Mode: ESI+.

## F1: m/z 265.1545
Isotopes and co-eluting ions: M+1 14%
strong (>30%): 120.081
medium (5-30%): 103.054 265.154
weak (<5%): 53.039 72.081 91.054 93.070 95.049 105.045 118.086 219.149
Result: [M+H]+ of C14H20N2O3; probably Phenylalanylvaline, CC(C)C(NC(=O)C(N)Cc1ccccc1)C(=O)O or a near isomer. Class: Carboxylic acids and derivatives. Estimated probability 0.78. tR 366 s. CE 57.
Possible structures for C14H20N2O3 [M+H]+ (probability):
Phenylalanylvaline, CC(C)C(NC(=O)C(N)Cc1ccccc1)C(=O)O (0.78)
none of these (0.22)
Peak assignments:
265.154 = C14H21N2O3+ (precursor)
120.081 = C8H10N+
103.054 = C8H7+
93.070 = C7H9+
91.054 = C7H7+

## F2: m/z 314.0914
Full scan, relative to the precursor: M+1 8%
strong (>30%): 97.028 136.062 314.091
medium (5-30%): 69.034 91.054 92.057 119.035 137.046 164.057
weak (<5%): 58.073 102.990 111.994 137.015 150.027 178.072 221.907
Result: Tentatively 5'-Deoxy-5'-(methylsulfinyl)adenosine, C[S+]([O-])CC1OC(n2cnc3c(N)ncnc32)C(O)C1O (C11H15N5O4S, [M+H]+). Class: 5'-deoxyribonucleosides. Estimated probability 0.69. tR 362 s. CE 57.
Possible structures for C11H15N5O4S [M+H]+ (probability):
5'-Deoxy-5'-(methylsulfinyl)adenosine, C[S+]([O-])CC1OC(n2cnc3c(N)ncnc32)C(O)C1O (0.69)
none of these (0.31)
Peak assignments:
314.091 = C11H16N5O4S+ (precursor)
178.072 = C7H8N5O+
164.057 = C6H6N5O+
137.046 = C5H5N4O+
136.062 = C5H6N5+
119.035 = C5H3N4+
97.028 = C5H5O2+
91.054 = C7H7+
69.034 = C4H5O+

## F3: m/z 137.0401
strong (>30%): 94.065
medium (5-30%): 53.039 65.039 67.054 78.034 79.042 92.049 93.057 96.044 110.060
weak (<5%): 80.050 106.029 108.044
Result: Small ions: 65.039 C5H5+. The spectrum may be mixed. tR 371 s. CE 57.

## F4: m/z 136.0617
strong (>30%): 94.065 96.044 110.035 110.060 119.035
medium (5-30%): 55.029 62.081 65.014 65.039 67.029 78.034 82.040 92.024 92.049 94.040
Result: The ion is C5H6N5+. tR 366 s. CE 57.

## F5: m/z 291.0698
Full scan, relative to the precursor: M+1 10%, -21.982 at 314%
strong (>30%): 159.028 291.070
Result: Tentative composition C10H12N4NaO5+. This scan alone may not settle the call. Estimated probability 0.77. tR 368 s. CE 57.
Possible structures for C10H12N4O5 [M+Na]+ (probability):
Inosine, O=c1nc[nH]c2c1ncn2C1OC(CO)C(O)C1O (0.26)
none of these (0.74)
Peak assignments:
291.070 = C10H12N4NaO5+ (precursor)
159.028 = C5H4N4NaO+

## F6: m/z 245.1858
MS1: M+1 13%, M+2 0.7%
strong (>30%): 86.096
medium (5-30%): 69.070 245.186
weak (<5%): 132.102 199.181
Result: Tentatively H-Leu-Ile-OH, CCC(C)C(NC(=O)C(N)CC(C)C)C(=O)O or a related isomer (C12H24N2O3, [M+H]+). Class: Carboxylic acids and derivatives. Estimated probability 0.52. tR 364 s. CE 57.
Possible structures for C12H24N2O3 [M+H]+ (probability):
Isoleucylisoleucine, CCC(C)C(N)C(=O)NC(C(=O)O)C(C)CC (0.06)
Leucylleucine, CC(C)CC(N)C(=O)NC(CC(C)C)C(=O)O (0.05)
H-Leu-Ile-OH, CCC(C)C(NC(=O)C(N)CC(C)C)C(=O)O (0.05)
H-Ile-Leu-OH, CCC(C)C(N)C(=O)NC(CC(C)C)C(=O)O (0.04)
none of these (0.80)
Peak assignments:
245.186 = C12H25N2O3+ (precursor)
86.096 = C5H12N+
69.070 = C5H9+

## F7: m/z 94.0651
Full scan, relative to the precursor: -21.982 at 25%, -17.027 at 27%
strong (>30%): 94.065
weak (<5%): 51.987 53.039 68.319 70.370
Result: The ion is C6H8N+. This scan alone may not settle the call. tR 369 s. CE 57.

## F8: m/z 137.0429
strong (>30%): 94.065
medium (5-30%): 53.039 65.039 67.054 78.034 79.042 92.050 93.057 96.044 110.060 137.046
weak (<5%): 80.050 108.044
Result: Small ions: 67.054 C5H7+, 65.039 C5H5+, 53.039 C4H5+. The spectrum may be mixed. tR 369 s. CE 57.

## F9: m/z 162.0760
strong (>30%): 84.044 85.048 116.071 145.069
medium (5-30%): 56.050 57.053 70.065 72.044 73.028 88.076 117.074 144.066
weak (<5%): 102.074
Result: Likely formula C6H11NO4 ([M+H]+, ion C6H12NO4+). Class: Carboxylic acids and derivatives. Estimated probability 0.96. The spectrum may be mixed. tR 361 s. CE 57.
Peak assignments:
144.066 = C6H10NO3+ (H2O lost)
116.071 = C5H10NO2+ (CH2O2 lost)
88.076 = C4H10NO+ (C2H2O3 lost)
84.044 = C4H6NO+ (C2H6O3 lost)
73.028 = C3H5O2+ (C3H7NO2 lost)
72.044 = C3H6NO+ (C3H6O3 lost)
70.065 = C4H8N+ (C2H4O4 lost)
56.050 = C3H6N+

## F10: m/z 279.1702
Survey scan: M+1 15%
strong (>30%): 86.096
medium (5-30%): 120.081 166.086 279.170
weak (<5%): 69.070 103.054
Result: Tentatively H-Leu-Phe-OH, CC(C)CC(N)C(=O)NC(Cc1ccccc1)C(=O)O or a related isomer (C15H22N2O3, [M+H]+). Class: Carboxylic acids and derivatives. Estimated probability 0.52. tR 372 s. CE 57.
Possible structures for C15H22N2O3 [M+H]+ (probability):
H-Leu-Phe-OH, CC(C)CC(N)C(=O)NC(Cc1ccccc1)C(=O)O (0.52)
H-Ile-Phe, CCC(C)C(N)C(=O)NC(Cc1ccccc1)C(=O)O (0.06)
none of these (0.42)
Peak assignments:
279.170 = C15H23N2O3+ (precursor)
166.086 = C9H12NO2+
120.081 = C8H10N+
86.096 = C5H12N+

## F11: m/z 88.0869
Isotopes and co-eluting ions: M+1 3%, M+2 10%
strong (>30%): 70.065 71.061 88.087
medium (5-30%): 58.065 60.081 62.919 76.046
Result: Likely formula C3H9N3 ([M+H]+, ion C3H10N3+). tR 361 s. CE 57.

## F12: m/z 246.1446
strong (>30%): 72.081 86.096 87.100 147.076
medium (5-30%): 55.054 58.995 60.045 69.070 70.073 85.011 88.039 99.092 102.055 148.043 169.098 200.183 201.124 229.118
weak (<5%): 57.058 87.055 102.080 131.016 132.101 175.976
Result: Tentative composition C10H20N3O4+. Class: Carboxylic acids and derivatives. Estimated probability 0.80. The spectrum may be mixed. tR 366 s. CE 57.
Peak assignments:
229.118 = C10H17N2O4+ (NH3 lost)
201.124 = C9H17N2O3+ (CH3NO lost)
169.098 = C8H13N2O2+ (C2H7NO2 lost)
147.076 = C5H11N2O3+ (C5H9NO lost)
102.055 = C4H8NO2+
99.092 = C5H11N2+
88.039 = C3H6NO2+
87.055 = C3H7N2O+
86.096 = C5H12N+
72.081 = C4H10N+
69.070 = C5H9+
60.045 = C2H6NO+
55.054 = C4H7+

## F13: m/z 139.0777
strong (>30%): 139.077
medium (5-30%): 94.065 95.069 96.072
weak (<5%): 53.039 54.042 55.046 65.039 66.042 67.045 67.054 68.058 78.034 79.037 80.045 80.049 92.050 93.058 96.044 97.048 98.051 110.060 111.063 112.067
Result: The ion is C7H9N2O+. What was isolated is the M+2 isotope of that ion. The spectrum may be mixed. tR 374 s. CE 57.

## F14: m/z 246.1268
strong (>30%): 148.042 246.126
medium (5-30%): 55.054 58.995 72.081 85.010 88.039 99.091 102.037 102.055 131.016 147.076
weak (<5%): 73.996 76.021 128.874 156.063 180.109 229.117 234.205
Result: Small ions: 102.055 C4H8NO2+, 99.091 C5H11N2+, 88.039 C3H6NO2+, 72.081 C4H10N+, 55.054 C4H7+. tR 370 s. CE 57.

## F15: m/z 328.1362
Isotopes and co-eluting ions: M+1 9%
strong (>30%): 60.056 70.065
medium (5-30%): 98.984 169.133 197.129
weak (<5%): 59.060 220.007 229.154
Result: Small ions: 169.133 C9H17N2O+, 70.065 C4H8N+. Often a marker: 70.065 (proline immonium); isomers are possible. tR 378 s. CE 57.

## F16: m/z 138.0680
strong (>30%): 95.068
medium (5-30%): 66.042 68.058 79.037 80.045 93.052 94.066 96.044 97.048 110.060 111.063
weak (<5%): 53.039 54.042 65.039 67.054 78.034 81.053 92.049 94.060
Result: Small ions: 110.060 C6H8NO+, 96.044 C5H6NO+. The spectrum may be mixed. tR 372 s. CE 57.

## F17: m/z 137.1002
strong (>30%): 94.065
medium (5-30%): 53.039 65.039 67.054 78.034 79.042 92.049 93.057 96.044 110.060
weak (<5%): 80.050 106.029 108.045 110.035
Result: No confident match or formula. The spectrum may be mixed. tR 373 s. CE 57.

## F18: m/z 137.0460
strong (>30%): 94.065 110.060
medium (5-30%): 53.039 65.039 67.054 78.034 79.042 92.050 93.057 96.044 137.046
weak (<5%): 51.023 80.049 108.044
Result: Likely formula C5H4N4O ([M+H]+, ion C5H5N4O+). The spectrum may be mixed. tR 371 s. CE 57.

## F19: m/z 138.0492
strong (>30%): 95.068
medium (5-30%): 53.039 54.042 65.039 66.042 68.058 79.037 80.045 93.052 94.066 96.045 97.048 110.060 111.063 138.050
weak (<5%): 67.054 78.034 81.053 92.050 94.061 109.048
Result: The ion is C5H5N4O+. What was isolated is the M+1 isotope of that ion. The spectrum may be mixed. tR 373 s. CE 57.

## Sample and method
Source: Homo sapiens
MS platform: Thermo Q Exactive HF hybrid Orbitrap
Material: A549 cells
Time: 4 days
Treatment: mock infection (DMEM only)
Strain: A549
Sample metadata: genotype: Human
Title: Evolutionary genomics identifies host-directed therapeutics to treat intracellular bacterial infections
